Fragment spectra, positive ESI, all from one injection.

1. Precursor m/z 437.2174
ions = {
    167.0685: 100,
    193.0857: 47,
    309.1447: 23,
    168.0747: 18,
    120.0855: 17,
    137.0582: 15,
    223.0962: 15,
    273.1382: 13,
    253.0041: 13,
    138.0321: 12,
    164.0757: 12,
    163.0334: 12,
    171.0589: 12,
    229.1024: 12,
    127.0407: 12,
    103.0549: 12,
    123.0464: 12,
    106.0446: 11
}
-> By mass alone: 103.0549 C8H7+. No confident formula. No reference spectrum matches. RT = 258 s

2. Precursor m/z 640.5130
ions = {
    316.2845: (100, "C18H38NO3+"),
    317.2888: 16,
    298.2737: (14, "C18H36NO2+"),
    280.2618: 12,
    299.2754: 5,
    437.1903: 3,
    245.2299: 3,
    318.2901: 2
}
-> Tentative composition C37H70NO7+. (p = 0.66). RT = 360 s.
Structure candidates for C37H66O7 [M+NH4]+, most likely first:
- Bullatacin, CCCCCCCCCCC(O)C1CCC(C2CCC(C(O)CCCCCCCCCCC(O)CC3=CC(C)OC3=O)O2)O1 (0.23)
- Squamocin, CCCCCCC(O)CCCC(O)C1CCC(C2CCC(C(O)CCCCCCCCCCCCC3=CC(C)OC3=O)O2)O1 (0.03)
- Bullatacinone, CCCCCCCCCCC(O)C1CCC(C2CCC(C(O)CCCCCCCCCCC3CC(CC(C)=O)C(=O)O3)O2)O1 (0.03)
- something else (0.71)

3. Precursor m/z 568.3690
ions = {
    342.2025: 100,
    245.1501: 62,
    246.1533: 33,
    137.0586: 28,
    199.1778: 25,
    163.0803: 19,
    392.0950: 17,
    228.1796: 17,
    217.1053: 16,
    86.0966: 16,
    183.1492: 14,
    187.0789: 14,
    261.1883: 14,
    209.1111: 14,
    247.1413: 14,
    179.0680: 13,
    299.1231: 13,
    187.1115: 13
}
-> By mass alone: 86.0966 C5H12N+. No confident formula. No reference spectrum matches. RT = 229 s

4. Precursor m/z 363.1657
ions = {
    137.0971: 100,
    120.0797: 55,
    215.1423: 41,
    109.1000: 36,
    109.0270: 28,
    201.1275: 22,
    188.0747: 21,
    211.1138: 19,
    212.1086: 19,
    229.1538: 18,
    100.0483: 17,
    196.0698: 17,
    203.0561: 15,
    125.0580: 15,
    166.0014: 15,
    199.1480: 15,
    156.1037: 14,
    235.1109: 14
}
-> By mass alone: 137.0971 C9H13O+. No confident formula. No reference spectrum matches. RT = 204 s

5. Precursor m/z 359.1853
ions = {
    137.0589: (100, "C8H9O2+"),
    157.1010: (15, "C12H13+"),
    122.0356: (12, "C7H6O2+•"),
    177.0873: 11,
    163.0741: 9,
    159.0863: 8,
    151.1098: 8,
    175.0816: 8,
    196.0613: 8,
    131.0453: 7,
    185.0967: (7, "C13H13O+"),
    107.0542: 7,
    153.0587: 7,
    215.1824: 7,
    251.1075: 7,
    130.0495: 7,
    133.0498: (7, "C5H9O4+"),
    146.0388: 7
}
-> Ion C21H27O5+, likely [M+H]+ of C21H26O5; structure open. (p = 0.71). RT = 267 s.
Structure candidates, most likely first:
- Octahydrocurcumin, COc1cc(CCC(O)CC(O)CCc2ccc(O)c(OC)c2)ccc1O as [M+H-H2O]+ (0.18)
- 1,7-bis(4-hydroxy-3-methoxyphenyl)heptan-3-one, COc1cc(CCCCC(=O)CCc2ccc(O)c(OC)c2)ccc1O as [M+H]+ (0.05)
- something else (0.77)

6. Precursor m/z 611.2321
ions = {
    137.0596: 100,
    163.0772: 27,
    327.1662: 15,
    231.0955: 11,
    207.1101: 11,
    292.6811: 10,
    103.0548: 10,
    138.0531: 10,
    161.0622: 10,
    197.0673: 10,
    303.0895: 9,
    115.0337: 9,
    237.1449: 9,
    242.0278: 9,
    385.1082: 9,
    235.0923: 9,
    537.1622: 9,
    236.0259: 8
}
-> By mass alone: 103.0548 C8H7+. No confident formula. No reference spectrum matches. RT = 237 s

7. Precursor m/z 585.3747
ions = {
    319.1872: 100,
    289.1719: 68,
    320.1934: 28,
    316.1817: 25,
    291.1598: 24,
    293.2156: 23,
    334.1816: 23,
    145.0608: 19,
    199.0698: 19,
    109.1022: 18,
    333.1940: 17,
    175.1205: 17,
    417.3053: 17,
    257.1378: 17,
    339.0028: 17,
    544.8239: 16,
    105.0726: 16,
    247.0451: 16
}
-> By mass alone: 145.0608 C5H9N2O3+. No confident formula. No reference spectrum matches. RT = 317 s

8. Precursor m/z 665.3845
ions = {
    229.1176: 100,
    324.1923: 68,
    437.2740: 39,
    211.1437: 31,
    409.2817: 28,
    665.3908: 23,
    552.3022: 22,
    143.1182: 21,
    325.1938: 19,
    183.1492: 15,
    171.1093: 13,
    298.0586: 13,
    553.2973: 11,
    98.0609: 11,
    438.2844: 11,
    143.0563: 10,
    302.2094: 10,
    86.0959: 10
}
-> By mass alone: 143.1182 C7H15N2O+, 98.0609 C5H8NO+, 86.0959 C5H12N+. No confident formula. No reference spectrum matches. RT = 202 s

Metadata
Study organism: Homo sapiens
Acquired on: maXis
Study design: Co-cultures of cystic fibrosis sputum samples with fermented food samples were grown in the WinCF system. Designs include fermented foods alone, sputum alone, sputum with food, and fermented foods at varying pH.
Food sample: FF10
Material: fermented food
Title: CF Sputum vs. Food
Accession: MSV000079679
